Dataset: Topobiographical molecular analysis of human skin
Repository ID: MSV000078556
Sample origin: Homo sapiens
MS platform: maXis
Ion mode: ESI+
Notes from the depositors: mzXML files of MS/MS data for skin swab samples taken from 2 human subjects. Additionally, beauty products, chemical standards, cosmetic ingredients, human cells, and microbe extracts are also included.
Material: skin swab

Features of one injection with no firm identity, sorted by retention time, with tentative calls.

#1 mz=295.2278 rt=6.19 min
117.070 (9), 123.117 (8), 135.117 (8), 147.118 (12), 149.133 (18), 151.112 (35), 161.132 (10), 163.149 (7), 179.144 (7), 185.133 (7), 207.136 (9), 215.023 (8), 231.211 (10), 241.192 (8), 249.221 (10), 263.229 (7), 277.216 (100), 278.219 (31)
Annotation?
Probably FA 18:3;O, C18H30O3, as [M+H]+.
Peak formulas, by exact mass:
- m/z 117.070 C9H9+
- m/z 123.117 C9H15+
- m/z 135.117 C10H15+
- m/z 147.118 C11H15+
- m/z 149.133 C11H17+
- m/z 151.112 C10H15O+
- m/z 161.132 C12H17+
- m/z 163.149 C12H19+
- m/z 207.136 C13H19O2+
- m/z 231.211 C17H27+
- m/z 241.192 C18H25+
- m/z 249.221 C17H29O+
- m/z 277.216 C18H29O2+

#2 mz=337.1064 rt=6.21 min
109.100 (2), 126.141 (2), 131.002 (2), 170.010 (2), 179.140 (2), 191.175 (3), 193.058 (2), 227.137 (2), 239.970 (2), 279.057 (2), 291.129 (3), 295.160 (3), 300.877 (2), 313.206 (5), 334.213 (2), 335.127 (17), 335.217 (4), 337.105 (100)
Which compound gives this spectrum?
Best ion formula, uncertain: C18H18NaO5+. This ion alone may not settle the call.

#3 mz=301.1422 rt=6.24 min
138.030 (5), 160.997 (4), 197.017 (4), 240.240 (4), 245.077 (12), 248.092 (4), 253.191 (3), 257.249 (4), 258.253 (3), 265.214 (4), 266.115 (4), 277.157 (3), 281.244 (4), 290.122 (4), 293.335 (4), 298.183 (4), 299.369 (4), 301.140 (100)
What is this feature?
Best ion formula, uncertain: C16H22NaO4+. This scan alone may not settle the call.

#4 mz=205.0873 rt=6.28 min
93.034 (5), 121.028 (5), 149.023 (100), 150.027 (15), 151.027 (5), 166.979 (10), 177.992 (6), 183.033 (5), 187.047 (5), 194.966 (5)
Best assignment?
Best ion formula, uncertain: C12H13O3+. This scan alone may not settle the call.
Peak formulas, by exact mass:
- m/z 93.034 C6H5O+
- m/z 121.028 C7H5O2+
- m/z 149.023 C8H5O3+

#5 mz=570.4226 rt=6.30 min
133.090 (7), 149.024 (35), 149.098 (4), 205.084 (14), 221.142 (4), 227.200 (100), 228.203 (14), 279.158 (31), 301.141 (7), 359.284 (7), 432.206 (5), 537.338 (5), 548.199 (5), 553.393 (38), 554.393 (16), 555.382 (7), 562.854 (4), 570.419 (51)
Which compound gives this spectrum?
Tentatively CCCCCCCCCCCC(=O)OCCOCCOCCOCCOCCOCCOCCOCCO or a related isomer (C28H56O10, [M+NH4]+). This scan alone may not settle the call.
Peak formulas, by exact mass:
- m/z 149.024 C8H5O3+
- m/z 205.084 C12H13O3+
- m/z 227.200 C14H27O2+
- m/z 279.158 C16H23O4+
- m/z 553.393 C28H57O10+
- m/z 554.393 C27H56NO10+
- m/z 570.419 C28H60NO10+ precursor
Candidates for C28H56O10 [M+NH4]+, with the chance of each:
- CCCCCCCCCCCC(=O)OCCOCCOCCOCCOCCOCCOCCOCCO: 0.61
- not listed: 0.39

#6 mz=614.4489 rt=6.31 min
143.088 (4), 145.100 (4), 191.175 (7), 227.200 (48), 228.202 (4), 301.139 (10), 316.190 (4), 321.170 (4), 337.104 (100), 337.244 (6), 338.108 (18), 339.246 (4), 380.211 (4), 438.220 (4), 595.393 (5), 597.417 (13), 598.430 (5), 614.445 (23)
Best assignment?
Best ion formula, uncertain: C30H64NO11+.

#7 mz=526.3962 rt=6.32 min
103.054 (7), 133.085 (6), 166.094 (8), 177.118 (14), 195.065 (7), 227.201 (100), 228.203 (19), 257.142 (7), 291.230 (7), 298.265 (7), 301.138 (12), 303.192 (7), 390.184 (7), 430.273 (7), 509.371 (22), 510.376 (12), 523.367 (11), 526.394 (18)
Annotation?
Tentatively CCCCCCCCCCCC(=O)OCCOCCOCCOCCOCCOCCOCCO or a related isomer (C26H52O9, [M+NH4]+). This scan alone may not settle the call.
Peak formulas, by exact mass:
- m/z 103.054 C8H7+
- m/z 133.085 C6H13O3+
- m/z 195.065 C10H11O4+
- m/z 227.201 C14H27O2+
- m/z 509.371 C26H53O9+
- m/z 526.394 C26H56NO9+ precursor
Candidates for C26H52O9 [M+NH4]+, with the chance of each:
- CCCCCCCCCCCC(=O)OCCOCCOCCOCCOCCOCCOCCO: 0.65
- not listed: 0.35

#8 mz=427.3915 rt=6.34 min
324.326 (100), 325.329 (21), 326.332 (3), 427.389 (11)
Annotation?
Tentatively carboxymethyl-dimethyl-[3-(octadecanoylamino)propyl]azanium, CCCCCCCCCCCCCCCCCC(=O)NCCC[N+](C)(C)CC(=O)[O-] or a related isomer (C25H50N2O3, [M+H]+).
Peak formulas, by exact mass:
- m/z 324.326 C21H42NO+
- m/z 427.389 C25H51N2O3+ precursor
Candidates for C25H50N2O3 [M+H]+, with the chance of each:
- carboxymethyl-dimethyl-[3-(octadecanoylamino)propyl]azanium, CCCCCCCCCCCCCCCCCC(=O)NCCC[N+](C)(C)CC(=O)[O-]: 0.69
- CC(C)CCCCCCCCCCCCCCC(=O)NCCC[N+](C)(C)CC(=O)[O-]: 0.06
- not listed: 0.25

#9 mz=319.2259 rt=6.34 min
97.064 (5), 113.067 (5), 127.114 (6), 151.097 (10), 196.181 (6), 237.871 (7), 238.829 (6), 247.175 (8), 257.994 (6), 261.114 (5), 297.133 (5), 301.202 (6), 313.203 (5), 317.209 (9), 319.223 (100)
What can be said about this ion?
Best ion formula, uncertain: C18H32NaO3+. This ion alone may not settle the call.

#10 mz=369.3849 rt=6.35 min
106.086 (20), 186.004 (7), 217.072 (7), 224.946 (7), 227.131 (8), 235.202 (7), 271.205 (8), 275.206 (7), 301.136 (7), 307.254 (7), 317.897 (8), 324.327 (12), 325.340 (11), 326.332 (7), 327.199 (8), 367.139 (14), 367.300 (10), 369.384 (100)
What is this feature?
Best ion formula, uncertain: C23H49N2O+. This scan alone may not settle the call.

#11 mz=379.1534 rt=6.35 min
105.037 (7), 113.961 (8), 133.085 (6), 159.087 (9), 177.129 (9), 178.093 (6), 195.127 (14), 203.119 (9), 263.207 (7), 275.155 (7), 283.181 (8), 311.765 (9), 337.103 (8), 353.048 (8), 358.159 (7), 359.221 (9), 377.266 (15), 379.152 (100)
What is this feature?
Best ion formula, uncertain: C21H24NaO5+. This ion alone may not settle the call.

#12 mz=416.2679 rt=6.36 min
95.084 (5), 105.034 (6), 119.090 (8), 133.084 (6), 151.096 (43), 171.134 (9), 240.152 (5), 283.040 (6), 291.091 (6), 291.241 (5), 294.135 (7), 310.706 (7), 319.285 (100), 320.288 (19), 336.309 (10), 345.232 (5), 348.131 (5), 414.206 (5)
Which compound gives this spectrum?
Tentatively 2-[2-(2-dodecoxyethoxy)ethoxy]ethyl hydrogen sulfate, CCCCCCCCCCCCOCCOCCOCCOS(=O)(=O)O or a related isomer (C18H38O7S, [M+NH4]+). This scan alone may not settle the call.
Peak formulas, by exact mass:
- m/z 95.084 C7H11+
- m/z 105.034 C7H5O+
- m/z 119.090 C6H15S+
- m/z 133.084 C6H13O3+
- m/z 151.096 C6H15O4+
- m/z 319.285 C18H39O4+
Candidates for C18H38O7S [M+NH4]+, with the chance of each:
- 2-[2-(2-dodecoxyethoxy)ethoxy]ethyl hydrogen sulfate, CCCCCCCCCCCCOCCOCCOCCOS(=O)(=O)O: 0.56
- not listed: 0.44

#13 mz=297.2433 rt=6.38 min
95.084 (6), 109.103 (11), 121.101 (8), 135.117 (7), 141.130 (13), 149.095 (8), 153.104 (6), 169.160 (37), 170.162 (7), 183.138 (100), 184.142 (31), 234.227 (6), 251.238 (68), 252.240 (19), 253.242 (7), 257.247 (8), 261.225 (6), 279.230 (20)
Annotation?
C18H33O3+; most likely C18H32O3 as [M+H]+. No structure assigned.
Peak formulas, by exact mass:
- m/z 95.084 C7H11+
- m/z 121.101 C9H13+
- m/z 135.117 C10H15+
- m/z 149.095 C10H13O+
- m/z 183.138 C11H19O2+
- m/z 251.238 C17H31O+
- m/z 279.230 C18H31O2+

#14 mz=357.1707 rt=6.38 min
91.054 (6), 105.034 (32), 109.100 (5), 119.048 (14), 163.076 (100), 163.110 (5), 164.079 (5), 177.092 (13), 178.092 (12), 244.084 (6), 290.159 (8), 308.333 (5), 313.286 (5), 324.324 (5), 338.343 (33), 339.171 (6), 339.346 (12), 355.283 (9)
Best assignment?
C21H25O5+; most likely C21H24O5 as [M+H]+. No structure assigned. This scan alone may not settle the call.
Peak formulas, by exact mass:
- m/z 91.054 C7H7+
- m/z 105.034 C7H5O+
- m/z 109.100 C8H13+
- m/z 119.048 C8H7O+
- m/z 163.076 C10H11O2+
- m/z 163.110 C11H15O+
- m/z 177.092 C11H13O2+

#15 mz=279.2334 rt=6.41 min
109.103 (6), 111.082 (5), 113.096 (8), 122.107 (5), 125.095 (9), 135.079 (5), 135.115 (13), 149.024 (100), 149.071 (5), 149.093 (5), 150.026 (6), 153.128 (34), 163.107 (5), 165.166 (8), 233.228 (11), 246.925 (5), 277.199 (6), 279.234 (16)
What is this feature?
Best ion formula, uncertain: C18H31O2+. Much of the strong signal is not assigned to this ion.

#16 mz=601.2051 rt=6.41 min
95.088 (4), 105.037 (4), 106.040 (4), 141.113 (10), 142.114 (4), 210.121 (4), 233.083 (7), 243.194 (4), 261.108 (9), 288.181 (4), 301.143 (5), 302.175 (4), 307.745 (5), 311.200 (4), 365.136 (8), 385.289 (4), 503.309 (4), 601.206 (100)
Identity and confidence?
Ion formula C32H34NaO10+; adduct and structure open. This ion alone may not settle the call.

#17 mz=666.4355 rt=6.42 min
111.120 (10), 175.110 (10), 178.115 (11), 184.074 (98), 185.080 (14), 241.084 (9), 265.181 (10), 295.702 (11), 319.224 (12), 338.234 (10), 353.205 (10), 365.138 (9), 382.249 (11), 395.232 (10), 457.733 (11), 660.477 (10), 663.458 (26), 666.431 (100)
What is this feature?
Best ion formula, uncertain: C33H65NO10P+. This scan alone may not settle the call.
Peak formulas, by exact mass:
- m/z 175.110 C12H15O+
- m/z 185.080 C9H13O4+
- m/z 319.224 C20H31O3+
- m/z 666.431 C33H65NO10P+ precursor

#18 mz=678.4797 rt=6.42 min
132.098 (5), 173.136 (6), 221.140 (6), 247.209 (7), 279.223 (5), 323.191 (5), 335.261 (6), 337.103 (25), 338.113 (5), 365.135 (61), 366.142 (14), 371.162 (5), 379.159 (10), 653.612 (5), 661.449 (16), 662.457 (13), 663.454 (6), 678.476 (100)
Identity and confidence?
Best ion formula, uncertain: C35H68NO11+. This scan alone may not settle the call.

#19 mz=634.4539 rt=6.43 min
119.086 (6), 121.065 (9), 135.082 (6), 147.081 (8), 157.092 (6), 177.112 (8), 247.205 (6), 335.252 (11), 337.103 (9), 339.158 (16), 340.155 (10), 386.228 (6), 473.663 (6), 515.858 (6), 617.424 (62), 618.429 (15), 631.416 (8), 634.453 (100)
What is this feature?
Tentatively Nonoxynol-9, CCCCCCCCCc1ccc(OCCOCCOCCOCCOCCOCCOCCOCCOCCO)cc1 (C33H60O10, [M+NH4]+). This scan alone may not settle the call.
Peak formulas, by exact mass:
- m/z 119.086 C9H11+
- m/z 121.065 C8H9O+
- m/z 147.081 C10H11O+
- m/z 177.112 C8H17O4+
- m/z 247.205 C17H27O+
- m/z 339.158 C21H23O4+
- m/z 617.424 C33H61O10+
- m/z 634.453 C33H64NO10+ precursor
Candidates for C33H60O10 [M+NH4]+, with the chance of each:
- Nonoxynol-9, CCCCCCCCCc1ccc(OCCOCCOCCOCCOCCOCCOCCOCCOCCO)cc1: 0.54
- not listed: 0.46

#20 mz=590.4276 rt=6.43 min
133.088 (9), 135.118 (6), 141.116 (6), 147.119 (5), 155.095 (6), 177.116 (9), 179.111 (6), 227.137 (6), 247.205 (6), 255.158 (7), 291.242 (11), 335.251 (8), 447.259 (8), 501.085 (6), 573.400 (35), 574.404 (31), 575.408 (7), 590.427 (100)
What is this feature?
Ion formula C31H60NO9+; adduct and structure open. This scan alone may not settle the call.
Peak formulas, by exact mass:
- m/z 247.205 C17H27O+
- m/z 255.158 C14H23O4+
- m/z 447.259 C22H39O9+
- m/z 573.400 C31H57O9+
- m/z 590.427 C31H60NO9+ precursor

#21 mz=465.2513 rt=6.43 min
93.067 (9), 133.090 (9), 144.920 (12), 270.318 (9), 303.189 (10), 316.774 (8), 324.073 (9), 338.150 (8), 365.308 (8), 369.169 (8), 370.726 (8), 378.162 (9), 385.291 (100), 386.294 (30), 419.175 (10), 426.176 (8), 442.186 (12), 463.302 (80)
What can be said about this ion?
Best ion formula, uncertain: C20H42NaO8S+. This scan alone may not settle the call.

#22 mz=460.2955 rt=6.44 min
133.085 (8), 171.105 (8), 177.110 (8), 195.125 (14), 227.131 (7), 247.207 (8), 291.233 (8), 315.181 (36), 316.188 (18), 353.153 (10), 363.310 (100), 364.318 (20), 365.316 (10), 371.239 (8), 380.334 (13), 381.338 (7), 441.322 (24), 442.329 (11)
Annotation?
Best ion formula, uncertain: C20H46NO8S+. This scan alone may not settle the call.

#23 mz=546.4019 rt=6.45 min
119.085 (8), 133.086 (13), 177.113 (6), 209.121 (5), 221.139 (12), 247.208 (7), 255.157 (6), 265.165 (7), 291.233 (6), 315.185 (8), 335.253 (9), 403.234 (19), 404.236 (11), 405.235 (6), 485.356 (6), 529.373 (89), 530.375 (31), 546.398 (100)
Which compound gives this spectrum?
C29H56NO8+; most likely C29H52O8 as [M+NH4]+. No structure assigned. This scan alone may not settle the call.
Peak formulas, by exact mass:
- m/z 119.085 C9H11+
- m/z 255.157 C14H23O4+
- m/z 265.165 C12H25O6+
- m/z 291.233 C19H31O2+
- m/z 403.234 C20H35O8+
- m/z 529.373 C29H53O8+
- m/z 546.398 C29H56NO8+ precursor
Candidates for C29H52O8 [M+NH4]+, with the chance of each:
- CCCCCCC(C)(C)c1ccc(OCCOCCOCCOCCOCCOCCOCCO)cc1: 0.06
- CCCCCCCCCc1ccc(OCCOCCOCCOCCOCCOCCOCCO)cc1: 0.04
- not listed: 0.90

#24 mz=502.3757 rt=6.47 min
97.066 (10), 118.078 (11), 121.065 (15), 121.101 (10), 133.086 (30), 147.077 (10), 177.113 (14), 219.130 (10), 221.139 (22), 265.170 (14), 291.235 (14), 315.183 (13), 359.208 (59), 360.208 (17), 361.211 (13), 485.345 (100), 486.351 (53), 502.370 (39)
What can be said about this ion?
C27H52NO7+; most likely C27H48O7 as [M+NH4]+. No structure assigned. This scan alone may not settle the call.
Peak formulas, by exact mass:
- m/z 97.066 C6H9O+
- m/z 121.065 C8H9O+
- m/z 121.101 C9H13+
- m/z 359.208 C18H31O7+
- m/z 485.345 C27H49O7+
- m/z 502.370 C27H52NO7+ precursor
Candidates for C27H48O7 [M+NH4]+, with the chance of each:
- CCCCCCC(C)(C)c1ccc(OCCOCCOCCOCCOCCOCCO)cc1: 0.13
- CCCCCCCCCc1ccc(OCCOCCOCCOCCOCCOCCO)cc1: 0.03
- not listed: 0.84

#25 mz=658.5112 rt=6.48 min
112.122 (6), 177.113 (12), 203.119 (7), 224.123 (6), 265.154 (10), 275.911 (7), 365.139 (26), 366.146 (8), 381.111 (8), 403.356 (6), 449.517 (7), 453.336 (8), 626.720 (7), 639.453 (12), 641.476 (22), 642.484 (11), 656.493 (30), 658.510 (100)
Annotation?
Ion formula C33H72NO11+; adduct and structure open. This scan alone may not settle the call.
